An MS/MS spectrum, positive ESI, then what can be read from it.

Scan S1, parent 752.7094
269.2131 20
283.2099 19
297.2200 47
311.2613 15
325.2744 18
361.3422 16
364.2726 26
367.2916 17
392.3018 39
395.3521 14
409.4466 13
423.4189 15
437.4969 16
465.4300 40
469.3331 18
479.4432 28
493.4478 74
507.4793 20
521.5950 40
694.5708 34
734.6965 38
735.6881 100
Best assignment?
A weak lead: Cer 47:1;O4, C47H93NO5, [M+H]+. Retention time: 4040 s.
Fragment ions: 735.6881 = C47H91O5+ (NH3 lost); 479.4432 = C31H59O3+; 465.4300 = C30H57O3+; 423.4189 = C28H55O2+; 395.3521 = C25H47O3+; 325.2744 = C20H37O3+; 311.2613 = C22H33N+•; 297.2200 = C21H29O+; 269.2131 = C19H27N+•

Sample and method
Species: Mus musculus
Acquired on: LTQ Orbitrap Velos
Time: 1 days
Material: brain cortex
Treatment: mock (PBS)
Strain: C57BL/6J
Extract: MPLEx chloroform/methanol, lipid phase
Method: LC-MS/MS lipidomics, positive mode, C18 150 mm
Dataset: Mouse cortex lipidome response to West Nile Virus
